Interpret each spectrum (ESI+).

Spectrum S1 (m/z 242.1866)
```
84.0805 (12) <C5H10N+ (loss of C7H14N2O2)>
86.0958 (7) <C5H12N+ (loss of C7H12N2O2)>
108.0535 (4)
110.0700 (4)
112.0757 (10) <C6H10NO+ (loss of C6H14N2O)>
113.0344 (7) <C4H5N2O2+ (loss of C8H19N)>
113.1066 (19) <C6H13N2+ (loss of C6H11NO2)>
137.0825 (9)
138.0662 (20)
139.0713 (4)
141.1022 (36) <C7H13N2O+ (loss of C5H11NO)>
152.1438 (19) <C10H18N+ (loss of C2H6N2O2)>
163.0625 (7)
170.1047 (5)
181.0723 (100)
182.0748 (7)
197.1658 (19) <C11H21N2O+ (loss of CH3NO)>
212.0354 (4)
219.0172 (4)
225.1600 (33) <C12H21N2O2+ (loss of NH3)>
226.1633 (5)
237.0295 (10)
```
Tentative composition C12H24N3O2+. RT = 0.8 min.
Candidates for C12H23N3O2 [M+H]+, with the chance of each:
- 3-(4-aminobutyl)-6-(2-methylpropyl)piperazine-2,5-dione, CC(C)CC1NC(=O)C(CCCCN)NC1=O, p=0.14
- 3-(4-aminobutyl)-6-[(2S)-butan-2-yl]piperazine-2,5-dione, CCC(C)C1NC(=O)C(CCCCN)NC1=O (in silico), p=0.09
- something else, p=0.77

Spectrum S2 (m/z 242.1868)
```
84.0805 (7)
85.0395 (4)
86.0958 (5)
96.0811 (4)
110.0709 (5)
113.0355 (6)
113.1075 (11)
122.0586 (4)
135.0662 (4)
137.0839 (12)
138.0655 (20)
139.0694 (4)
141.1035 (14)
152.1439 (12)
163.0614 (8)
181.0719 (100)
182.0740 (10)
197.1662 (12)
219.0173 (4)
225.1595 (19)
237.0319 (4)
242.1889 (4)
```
Tentative composition C12H24N3O2+. Some main peaks are unassigned, so the spectrum may be mixed. RT = 0.7 min

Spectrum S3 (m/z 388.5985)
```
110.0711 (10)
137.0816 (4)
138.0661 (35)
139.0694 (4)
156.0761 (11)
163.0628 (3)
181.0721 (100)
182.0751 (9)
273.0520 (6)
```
Low-mass fragments fit 138.0661 C6H8N3O+, 110.0711 C5H8N3+. RT = 0.8 min

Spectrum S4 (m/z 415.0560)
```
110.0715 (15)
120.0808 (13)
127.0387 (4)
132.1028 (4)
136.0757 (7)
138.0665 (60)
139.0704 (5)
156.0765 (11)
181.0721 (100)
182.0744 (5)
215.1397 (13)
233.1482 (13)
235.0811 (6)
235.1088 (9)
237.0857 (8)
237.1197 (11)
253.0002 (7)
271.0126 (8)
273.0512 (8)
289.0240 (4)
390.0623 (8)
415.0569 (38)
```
Low-mass fragments fit 156.0765 C6H10N3O2+, 138.0665 C6H8N3O+, 136.0757 C8H10NO+, 120.0808 C8H10N+, 110.0715 C5H8N3+. RT = 0.8 min

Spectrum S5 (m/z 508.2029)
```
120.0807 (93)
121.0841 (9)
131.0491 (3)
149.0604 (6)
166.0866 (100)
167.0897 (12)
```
Low-mass fragments fit 166.0866 C9H12NO2+, 120.0807 C8H10N+. RT = 0.5 min

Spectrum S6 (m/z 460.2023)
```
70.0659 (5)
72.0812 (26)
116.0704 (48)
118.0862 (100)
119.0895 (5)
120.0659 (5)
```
Low-mass fragments fit 118.0862 C5H12NO2+, 116.0704 C5H10NO2+, 72.0812 C4H10N+. RT = 0.3 min

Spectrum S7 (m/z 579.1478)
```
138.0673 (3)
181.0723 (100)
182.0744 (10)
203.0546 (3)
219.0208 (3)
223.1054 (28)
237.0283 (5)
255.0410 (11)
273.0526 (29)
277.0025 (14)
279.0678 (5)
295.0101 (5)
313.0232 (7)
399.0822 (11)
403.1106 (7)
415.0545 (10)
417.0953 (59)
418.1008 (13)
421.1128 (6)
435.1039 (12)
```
Mass differences fit C6H10O5 to 417.0953, C12H20O10 to 255.0410. RT = 0.8 min

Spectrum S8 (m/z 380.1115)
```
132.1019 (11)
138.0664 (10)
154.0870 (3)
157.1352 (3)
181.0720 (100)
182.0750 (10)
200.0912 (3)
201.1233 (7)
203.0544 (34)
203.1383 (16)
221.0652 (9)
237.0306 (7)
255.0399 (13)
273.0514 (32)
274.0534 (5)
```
Low-mass fragments fit 138.0664 C6H8N3O+, 132.1019 C6H14NO2+. RT = 0.7 min

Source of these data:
Source given for the study: food metagenome
Acquired on: maXis
Preparation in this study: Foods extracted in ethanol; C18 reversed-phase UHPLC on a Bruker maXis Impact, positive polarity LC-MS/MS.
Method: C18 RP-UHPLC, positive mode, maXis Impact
Extract: ethanol
Material: food
Dose: 1x dilution
Dataset: FOOD Project - Plate 1
